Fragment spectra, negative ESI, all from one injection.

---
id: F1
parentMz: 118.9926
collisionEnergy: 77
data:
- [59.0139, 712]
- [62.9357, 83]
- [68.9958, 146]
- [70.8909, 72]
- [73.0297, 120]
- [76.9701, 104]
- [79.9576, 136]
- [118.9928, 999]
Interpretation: Small ions: 59.0139 C2H3O2-. RT 3.7 min.

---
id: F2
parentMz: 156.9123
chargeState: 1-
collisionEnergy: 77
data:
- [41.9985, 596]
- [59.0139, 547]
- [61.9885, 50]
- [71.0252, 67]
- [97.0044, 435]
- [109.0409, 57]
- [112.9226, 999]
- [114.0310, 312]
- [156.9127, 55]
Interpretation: Mass differences fit CO2 to 112.9226. The spectrum may be mixed. RT 3.7 min.

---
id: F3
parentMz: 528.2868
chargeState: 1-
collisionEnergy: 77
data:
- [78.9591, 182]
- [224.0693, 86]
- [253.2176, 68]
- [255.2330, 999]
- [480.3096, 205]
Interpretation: Formula candidates: C23H48NO8P2- 0.35. RT 3.8 min.

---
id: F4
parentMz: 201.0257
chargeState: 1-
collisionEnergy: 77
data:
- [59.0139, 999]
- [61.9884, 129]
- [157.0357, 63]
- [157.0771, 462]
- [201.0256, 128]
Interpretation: Not annotated. RT 3.8 min.

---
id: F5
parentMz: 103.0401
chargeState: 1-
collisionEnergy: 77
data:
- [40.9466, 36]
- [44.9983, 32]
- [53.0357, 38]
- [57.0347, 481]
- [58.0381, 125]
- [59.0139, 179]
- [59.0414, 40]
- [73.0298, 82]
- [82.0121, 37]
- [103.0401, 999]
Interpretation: Formula candidates: C4H7O3- 0.93. Under C4H7O3-: fragments: 73.0298 C3H5O2-, 59.0139 C2H3O2-, 57.0347 C3H5O-, 44.9983 CHO2-. Mass differences fit CH2O to 73.0298, CH2O2 to 57.0347. RT 3.8 min.

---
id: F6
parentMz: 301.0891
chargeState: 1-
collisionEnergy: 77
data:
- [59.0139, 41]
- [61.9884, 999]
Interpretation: Formula candidates: C8H17N2O10- 0.66. RT 3.9 min.

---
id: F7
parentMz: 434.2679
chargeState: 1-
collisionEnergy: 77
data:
- [61.9885, 66]
- [78.9591, 999, "O3P-"]
- [140.0121, 215, "C2H7NO4P-"]
- [196.0380, 287, "C5H11NO5P-"]
- [239.2383, 217, "C16H31O-"]
- [375.2288, 56]
Interpretation: A weak lead: LPE O-16:2, C21H42NO6P, [M-H]-. RT 3.9 min.

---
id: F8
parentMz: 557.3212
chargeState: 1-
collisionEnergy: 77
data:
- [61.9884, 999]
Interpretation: Formula candidates: C24H50N2O10P- 0.21. RT 3.9 min.

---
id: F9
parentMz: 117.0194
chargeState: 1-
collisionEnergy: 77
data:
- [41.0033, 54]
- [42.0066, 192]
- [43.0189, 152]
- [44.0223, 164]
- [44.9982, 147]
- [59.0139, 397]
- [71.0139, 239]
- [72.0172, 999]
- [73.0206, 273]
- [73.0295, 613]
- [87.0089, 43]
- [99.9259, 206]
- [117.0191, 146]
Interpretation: Mass differences fit CO2 to 73.0295. Small ions: 73.0295 C3H5O2-, 71.0139 C3H3O2-, 59.0139 C2H3O2-, 43.0189 C2H3O-, 41.0033 C2HO-. The spectrum may be mixed. RT 4.0 min.

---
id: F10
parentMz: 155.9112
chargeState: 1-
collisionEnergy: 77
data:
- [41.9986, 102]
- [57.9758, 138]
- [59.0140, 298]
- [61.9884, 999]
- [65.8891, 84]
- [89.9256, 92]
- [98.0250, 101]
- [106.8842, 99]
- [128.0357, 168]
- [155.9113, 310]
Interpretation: Reads as inorganic or metal-containing ion. The spectrum may be mixed. RT 4.1 min.

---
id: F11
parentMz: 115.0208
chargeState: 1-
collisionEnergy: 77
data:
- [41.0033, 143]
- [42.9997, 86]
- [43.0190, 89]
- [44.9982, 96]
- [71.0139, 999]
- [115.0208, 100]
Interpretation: Small ions: 43.0190 C2H3O-, 41.0033 C2HO-. The spectrum may be mixed. RT 4.4 min.

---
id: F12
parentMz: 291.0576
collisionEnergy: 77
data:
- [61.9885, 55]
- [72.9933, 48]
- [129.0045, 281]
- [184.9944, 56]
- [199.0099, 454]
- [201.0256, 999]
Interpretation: Formula candidates: C11H16ClN2O3S- 0.11. Mass differences fit C6H10O5 to 129.0045. RT 4.4 min.

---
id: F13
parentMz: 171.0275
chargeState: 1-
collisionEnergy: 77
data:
- [43.0190, 42, "C2H3O-"]
- [89.0244, 999, "C3H5O3-"]
- [129.0045, 84]
Interpretation: C5H8NaO5-; most likely C4H8O3 as [M-H+HCOONa]-. No structure assigned. Another ion of the same compound would help confirm this. RT 4.5 min.

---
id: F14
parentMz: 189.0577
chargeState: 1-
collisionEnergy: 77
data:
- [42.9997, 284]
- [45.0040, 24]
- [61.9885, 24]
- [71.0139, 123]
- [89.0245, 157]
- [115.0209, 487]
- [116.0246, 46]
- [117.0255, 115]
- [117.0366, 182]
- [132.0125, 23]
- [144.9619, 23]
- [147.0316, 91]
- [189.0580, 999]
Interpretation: Mass differences fit C6H10O4 to 42.9997. Small ions: 89.0245 C3H5O3-, 71.0139 C3H3O2-. RT 4.5 min.

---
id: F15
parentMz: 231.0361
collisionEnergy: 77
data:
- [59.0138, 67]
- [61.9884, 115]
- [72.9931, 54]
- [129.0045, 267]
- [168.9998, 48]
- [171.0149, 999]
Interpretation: Mass differences fit C2H4O2 to 171.0149. RT 4.5 min.

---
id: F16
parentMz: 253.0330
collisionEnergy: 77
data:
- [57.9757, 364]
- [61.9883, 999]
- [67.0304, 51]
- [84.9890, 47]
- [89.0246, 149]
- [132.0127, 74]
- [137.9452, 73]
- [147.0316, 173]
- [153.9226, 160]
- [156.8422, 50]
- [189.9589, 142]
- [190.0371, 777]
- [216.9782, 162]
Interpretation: Formula candidates: C7H13N2O4S2- 0.12. Small ions: 89.0246 C3H5O3-, 67.0304 C3H3N2-. RT 4.5 min.

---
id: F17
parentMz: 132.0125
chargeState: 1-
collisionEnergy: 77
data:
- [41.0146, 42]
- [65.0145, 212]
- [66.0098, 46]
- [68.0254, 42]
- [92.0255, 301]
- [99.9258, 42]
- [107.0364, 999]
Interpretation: No annotation. RT 4.6 min.

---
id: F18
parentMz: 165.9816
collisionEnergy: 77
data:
- [41.9985, 228, "CNO-"]
- [79.9573, 999]
- [85.0408, 221]
- [94.9810, 178, "CH3O3S-"]
- [108.8473, 140]
- [119.9763, 861, "C2H2NO3S-"]
- [120.9602, 560, "C2HO4S-"]
- [136.0168, 254]
- [137.9870, 575, "C2H4NO4S-"]
- [138.0564, 231]
- [165.9816, 965, "C3H4NO5S- precursor"]
Interpretation: Tentative composition C3H4NO5S-. The spectrum may be mixed. RT 4.6 min.

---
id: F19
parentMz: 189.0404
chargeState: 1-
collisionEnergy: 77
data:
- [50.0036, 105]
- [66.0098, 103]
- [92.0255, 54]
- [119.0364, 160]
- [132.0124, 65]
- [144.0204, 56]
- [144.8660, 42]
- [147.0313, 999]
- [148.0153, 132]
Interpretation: Tentative composition C7H9O6-. The spectrum may be mixed. RT 4.8 min.

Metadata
Species: Mus musculus
Instrument: Thermo orbitrap exploris 240
Preparation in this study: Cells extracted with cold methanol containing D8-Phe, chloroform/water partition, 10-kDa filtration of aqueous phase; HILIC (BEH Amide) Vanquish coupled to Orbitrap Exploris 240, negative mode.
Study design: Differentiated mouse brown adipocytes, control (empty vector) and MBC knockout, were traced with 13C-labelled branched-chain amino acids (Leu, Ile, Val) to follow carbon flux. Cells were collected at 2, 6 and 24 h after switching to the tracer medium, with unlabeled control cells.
Sample: treatment: 13C-labelled BCAA (Leu, Ile, Val) tracer; time: 2 h; material: differentiated brown adipocytes; genotype: control (empty vector)
Project: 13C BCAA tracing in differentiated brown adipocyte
